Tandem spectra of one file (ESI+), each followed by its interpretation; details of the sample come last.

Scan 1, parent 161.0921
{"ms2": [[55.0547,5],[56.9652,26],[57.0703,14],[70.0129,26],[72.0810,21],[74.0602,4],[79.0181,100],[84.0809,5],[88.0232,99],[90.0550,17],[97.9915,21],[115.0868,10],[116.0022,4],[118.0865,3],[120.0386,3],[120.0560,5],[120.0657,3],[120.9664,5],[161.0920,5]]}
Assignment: C6H13N2O3+; most likely C6H12N2O3 as [M+H]+. No structure assigned. Some main peaks are unassigned, so the spectrum may be mixed. Observed at 96 s.

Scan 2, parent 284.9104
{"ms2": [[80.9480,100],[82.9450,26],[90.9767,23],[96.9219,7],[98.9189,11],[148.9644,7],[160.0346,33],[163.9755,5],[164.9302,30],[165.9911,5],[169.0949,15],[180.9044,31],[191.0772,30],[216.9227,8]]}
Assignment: Likely inorganic or metal-containing ion. Observed at 30 s.

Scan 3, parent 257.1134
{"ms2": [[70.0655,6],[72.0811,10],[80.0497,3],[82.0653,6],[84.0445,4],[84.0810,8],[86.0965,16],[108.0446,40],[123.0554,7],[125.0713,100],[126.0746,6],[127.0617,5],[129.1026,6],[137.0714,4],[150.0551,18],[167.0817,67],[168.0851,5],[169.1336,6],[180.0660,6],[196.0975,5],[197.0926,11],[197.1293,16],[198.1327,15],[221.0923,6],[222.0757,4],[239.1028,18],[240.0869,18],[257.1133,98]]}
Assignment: [M+H]+ of C11H16N2O5; best candidate, uncertain: 1-(beta-Ribofuranosyl)-1,4-dihydronicotinamide, NC(=O)C1=CN(C2OC(CO)C(O)C2O)C=CC1. Observed at 53 s.
Peaks:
  m/z 70.0655 C4H8N+
  m/z 72.0811 C4H10N+
  m/z 82.0653 C5H8N+
  m/z 84.0445 C4H6NO+
  m/z 84.0810 C5H10N+
  m/z 86.0965 C5H12N+
  m/z 108.0446 C6H6NO+
  m/z 123.0554 C6H7N2O+
  m/z 125.0713 C6H9N2O+
  m/z 129.1026 C6H13N2O+
  m/z 137.0714 C7H9N2O+
  m/z 150.0551 C8H8NO2+
  m/z 167.0817 C8H11N2O2+ loss of C3H6O3
  m/z 169.1336 C9H17N2O+ loss of C2O4
  m/z 180.0660 C9H10NO3+ loss of C2H7NO2
  m/z 196.0975 C10H14NO3+ loss of CH3NO2
  m/z 197.0926 C9H13N2O3+ loss of C2H4O2
  m/z 221.0923 C11H13N2O3+ loss of 2 H2O
  m/z 239.1028 C11H15N2O4+ loss of H2O
  m/z 240.0869 C11H14NO5+ loss of NH3
  m/z 257.1133 C11H17N2O5+ precursor
Candidates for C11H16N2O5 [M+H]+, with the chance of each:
  1-(beta-Ribofuranosyl)-1,4-dihydronicotinamide, NC(=O)C1=CN(C2OC(CO)C(O)C2O)C=CC1, p=50%
  O=C(NC1OC(CO)C(O)C1O)C1C=NC=CC1, p=6%
  not listed, p=44%

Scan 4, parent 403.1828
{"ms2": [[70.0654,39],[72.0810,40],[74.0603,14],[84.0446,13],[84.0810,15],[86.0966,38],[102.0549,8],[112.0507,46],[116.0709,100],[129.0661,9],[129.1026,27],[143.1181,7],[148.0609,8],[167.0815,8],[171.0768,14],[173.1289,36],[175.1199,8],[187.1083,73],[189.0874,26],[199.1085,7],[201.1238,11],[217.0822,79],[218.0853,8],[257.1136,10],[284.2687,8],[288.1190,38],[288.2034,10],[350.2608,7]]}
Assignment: Low-mass fragments fit 173.1289 C8H17N2O2+, 171.0768 C7H11N2O3+, 143.1181 C7H15N2O+, 129.1026 C6H13N2O+, 129.0661 C5H9N2O2+, 116.0709 C5H10NO2+, 112.0507 C4H6N3O+, 102.0549 C4H8NO2+, 86.0966 C5H12N+, 84.0810 C5H10N+, 84.0446 C4H6NO+, 74.0603 C3H8NO+, 72.0810 C4H10N+, 70.0654 C4H8N+. Commonly read as 86.0966 (leucine or isoleucine immonium), 70.0654 (proline immonium), though other structures fit. Ranked ion formulas (unconfirmed): C16H27N4O8+, score 0.29. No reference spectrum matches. Observed at 53 s.

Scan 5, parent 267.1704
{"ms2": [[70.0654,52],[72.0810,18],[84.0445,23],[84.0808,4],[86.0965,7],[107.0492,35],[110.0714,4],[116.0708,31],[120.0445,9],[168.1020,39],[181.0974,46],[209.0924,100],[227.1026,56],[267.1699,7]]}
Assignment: Best ion formula, uncertain: C14H23N2O3+. Observed at 81 s.
Peaks:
  m/z 70.0654 C4H8N+
  m/z 72.0810 C4H10N+
  m/z 84.0445 C4H6NO+
  m/z 84.0808 C5H10N+
  m/z 86.0965 C5H12N+
  m/z 107.0492 C7H7O+
  m/z 116.0708 C5H10NO2+
  m/z 120.0445 C7H6NO+
  m/z 168.1020 C9H14NO2+ loss of C5H9NO
  m/z 181.0974 C9H13N2O2+ loss of C5H10O
  m/z 209.0924 C10H13N2O3+ loss of C4H10
  m/z 267.1699 C14H23N2O3+ precursor

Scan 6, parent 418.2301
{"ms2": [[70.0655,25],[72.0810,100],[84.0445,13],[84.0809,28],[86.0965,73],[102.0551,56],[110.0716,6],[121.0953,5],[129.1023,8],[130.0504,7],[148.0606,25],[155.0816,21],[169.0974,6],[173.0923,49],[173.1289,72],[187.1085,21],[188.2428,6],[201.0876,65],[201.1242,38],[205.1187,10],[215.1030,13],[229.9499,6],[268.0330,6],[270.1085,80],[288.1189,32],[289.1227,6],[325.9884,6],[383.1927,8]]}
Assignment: Best ion formula, uncertain: C17H32N5O7+. Observed at 71 s.
Peaks:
  m/z 70.0655 C4H8N+
  m/z 72.0810 C4H10N+
  m/z 84.0445 C4H6NO+
  m/z 84.0809 C5H10N+
  m/z 86.0965 C5H12N+
  m/z 102.0551 C4H8NO2+
  m/z 110.0716 C5H8N3+
  m/z 129.1023 C6H13N2O+
  m/z 130.0504 C5H8NO3+
  m/z 148.0606 C5H10NO4+
  m/z 155.0816 C7H11N2O2+
  m/z 169.0974 C8H13N2O2+
  m/z 173.0923 C7H13N2O3+
  m/z 173.1289 C8H17N2O2+
  m/z 187.1085 C8H15N2O3+
  m/z 201.0876 C8H13N2O4+
  m/z 201.1242 C9H17N2O3+
  m/z 205.1187 C8H17N2O4+
  m/z 215.1030 C9H15N2O4+
  m/z 270.1085 C11H16N3O5+
  m/z 288.1189 C11H18N3O6+
  m/z 383.1927 C17H27N4O6+ loss of H2O + NH3

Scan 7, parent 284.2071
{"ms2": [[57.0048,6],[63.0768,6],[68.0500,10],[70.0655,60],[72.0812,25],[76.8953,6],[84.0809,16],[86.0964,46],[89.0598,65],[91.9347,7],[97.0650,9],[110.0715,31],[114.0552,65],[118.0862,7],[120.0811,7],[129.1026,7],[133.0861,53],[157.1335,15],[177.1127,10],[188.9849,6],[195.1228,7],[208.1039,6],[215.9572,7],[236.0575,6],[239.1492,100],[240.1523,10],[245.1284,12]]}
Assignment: Best ion formula, uncertain: C12H30NO6+. The call may need more than this one scan. Observed at 139 s.
Peaks:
  m/z 89.0598 C4H9O2+
  m/z 97.0650 C6H9O+
  m/z 133.0861 C6H13O3+
  m/z 195.1228 C8H19O5+ loss of C4H11NO
  m/z 239.1492 C10H23O6+ loss of C2H7N

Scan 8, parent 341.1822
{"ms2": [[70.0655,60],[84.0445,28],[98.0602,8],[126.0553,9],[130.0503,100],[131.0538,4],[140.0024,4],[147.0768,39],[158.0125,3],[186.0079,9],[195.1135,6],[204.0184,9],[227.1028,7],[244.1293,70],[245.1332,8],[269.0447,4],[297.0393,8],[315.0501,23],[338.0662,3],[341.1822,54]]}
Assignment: Tentatively Pro-Pro-Gln, NC(=O)CCC(NC(=O)C1CCCN1C(=O)C1CCCN1)C(=O)O or a related isomer (C15H24N4O5, [M+H]+). Likely class: Polypeptides. Observed at 38 s.
Peaks:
  m/z 70.0655 C4H8N+
  m/z 84.0445 C4H6NO+
  m/z 98.0602 C5H8NO+
  m/z 126.0553 C6H8NO2+
  m/z 130.0503 C5H8NO3+
  m/z 147.0768 C5H11N2O3+
  m/z 195.1135 C10H15N2O2+
  m/z 227.1028 C10H15N2O4+
  m/z 244.1293 C10H18N3O4+ loss of C5H7NO
  m/z 341.1822 C15H25N4O5+ precursor
Candidates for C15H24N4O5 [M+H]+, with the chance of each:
  Pro-Pro-Gln, NC(=O)CCC(NC(=O)C1CCCN1C(=O)C1CCCN1)C(=O)O, p=60%
  not listed, p=40%

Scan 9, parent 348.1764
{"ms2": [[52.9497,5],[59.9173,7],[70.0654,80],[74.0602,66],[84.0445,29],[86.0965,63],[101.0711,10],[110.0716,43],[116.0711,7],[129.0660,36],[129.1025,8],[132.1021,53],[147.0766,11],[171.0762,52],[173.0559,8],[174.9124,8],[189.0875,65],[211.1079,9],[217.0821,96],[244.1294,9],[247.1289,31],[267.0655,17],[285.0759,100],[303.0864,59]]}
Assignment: C14H26N3O7+; most likely C14H25N3O7 as [M+H]+. No structure assigned. Observed at 123 s.
Peaks:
  m/z 70.0654 C4H8N+
  m/z 74.0602 C3H8NO+
  m/z 84.0445 C4H6NO+
  m/z 86.0965 C5H12N+
  m/z 101.0711 C4H9N2O+
  m/z 110.0716 C5H8N3+
  m/z 116.0711 C5H10NO2+
  m/z 129.0660 C5H9N2O2+
  m/z 129.1025 C6H13N2O+
  m/z 132.1021 C6H14NO2+
  m/z 147.0766 C5H11N2O3+
  m/z 171.0762 C7H11N2O3+
  m/z 173.0559 C6H9N2O4+
  m/z 189.0875 C7H13N2O4+
  m/z 211.1079 C10H15N2O3+
  m/z 217.0821 C8H13N2O5+
  m/z 244.1294 C10H18N3O4+
  m/z 247.1289 C10H19N2O5+

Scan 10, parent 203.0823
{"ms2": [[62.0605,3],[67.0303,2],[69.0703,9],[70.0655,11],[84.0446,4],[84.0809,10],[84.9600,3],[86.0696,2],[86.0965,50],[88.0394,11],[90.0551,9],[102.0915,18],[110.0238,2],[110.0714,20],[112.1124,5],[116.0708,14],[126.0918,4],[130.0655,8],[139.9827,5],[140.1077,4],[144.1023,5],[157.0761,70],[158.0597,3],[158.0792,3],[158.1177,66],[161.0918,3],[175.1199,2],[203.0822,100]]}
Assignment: Best ion formula, uncertain: C11H11N2O2+. This ion alone may not settle the call. Observed at 49 s.

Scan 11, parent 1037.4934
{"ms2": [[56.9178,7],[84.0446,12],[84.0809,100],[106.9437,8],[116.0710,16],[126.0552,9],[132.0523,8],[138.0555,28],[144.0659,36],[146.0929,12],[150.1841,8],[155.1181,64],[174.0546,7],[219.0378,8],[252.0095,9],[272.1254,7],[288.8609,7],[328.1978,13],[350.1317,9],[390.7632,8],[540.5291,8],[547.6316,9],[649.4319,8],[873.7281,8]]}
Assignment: Low-mass fragments fit 144.0659 C6H10NO3+, 138.0555 C7H8NO2+, 126.0552 C6H8NO2+, 116.0710 C5H10NO2+, 84.0809 C5H10N+, 84.0446 C4H6NO+. Commonly read as 84.0809 (lysine or pipecolate immonium), though other structures fit. No formula scored well. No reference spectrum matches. Observed at 67 s.

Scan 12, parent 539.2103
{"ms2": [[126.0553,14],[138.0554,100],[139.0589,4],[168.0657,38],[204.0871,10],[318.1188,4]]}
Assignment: C21H35N2O14+; most likely C21H34N2O14 as [M+H]+. No structure assigned. Likely class: Organooxygen compounds. Observed at 116 s.
Peaks:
  m/z 126.0553 C6H8NO2+
  m/z 138.0554 C7H8NO2+
  m/z 168.0657 C8H10NO3+
  m/z 204.0871 C8H14NO5+
  m/z 318.1188 C13H20NO8+

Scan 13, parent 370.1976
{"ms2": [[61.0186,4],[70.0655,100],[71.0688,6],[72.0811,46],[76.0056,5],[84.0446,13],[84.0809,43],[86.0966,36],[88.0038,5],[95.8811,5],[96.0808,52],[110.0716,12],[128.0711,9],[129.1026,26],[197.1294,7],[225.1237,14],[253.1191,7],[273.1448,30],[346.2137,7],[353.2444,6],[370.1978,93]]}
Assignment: Best ion formula, uncertain: C17H28N3O6+. This ion alone may not settle the call. Observed at 151 s.
Peaks:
  m/z 70.0655 C4H8N+
  m/z 72.0811 C4H10N+
  m/z 84.0446 C4H6NO+
  m/z 84.0809 C5H10N+
  m/z 86.0966 C5H12N+
  m/z 88.0038 C2H2NO3+
  m/z 96.0808 C6H10N+
  m/z 110.0716 C5H8N3+
  m/z 128.0711 C6H10NO2+
  m/z 129.1026 C6H13N2O+
  m/z 197.1294 C10H17N2O2+
  m/z 225.1237 C11H17N2O3+
  m/z 253.1191 C12H17N2O4+
  m/z 273.1448 C12H21N2O5+ loss of C5H7NO
  m/z 370.1978 C17H28N3O6+ precursor

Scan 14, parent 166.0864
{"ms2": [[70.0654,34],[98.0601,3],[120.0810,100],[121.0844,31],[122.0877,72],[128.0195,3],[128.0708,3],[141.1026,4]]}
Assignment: Likely Phenylalanine, NC(Cc1ccccc1)C(=O)O (C9H11NO2, [M+H]+). Observed at 66 s.
Peaks:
  m/z 70.0654 C4H8N+ loss of C5H4O2
  m/z 120.0810 C8H10N+ phenylalanine immonium
Candidates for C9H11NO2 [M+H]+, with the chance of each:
  Phenylalanine, NC(Cc1ccccc1)C(=O)O, p=87%
  not listed, p=13%

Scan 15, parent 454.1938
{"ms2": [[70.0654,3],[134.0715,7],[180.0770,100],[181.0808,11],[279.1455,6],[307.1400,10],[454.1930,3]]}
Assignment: No formula scored well. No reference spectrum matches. Observed at 114 s.

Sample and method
Species: Staphylococcus aureus
Mass spectrometer: Q Exactive
Study design: Exometabolomics of Staphylococcus aureus USA300 grown in two media, RPMI with 10% LB and cation-adjusted Mueller-Hinton broth.
Preparation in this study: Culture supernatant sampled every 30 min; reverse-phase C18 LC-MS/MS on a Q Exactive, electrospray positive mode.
Material: culture supernatant
Strain: USA300
Time: 210 min
Medium: RPMI + 10% LB
Method: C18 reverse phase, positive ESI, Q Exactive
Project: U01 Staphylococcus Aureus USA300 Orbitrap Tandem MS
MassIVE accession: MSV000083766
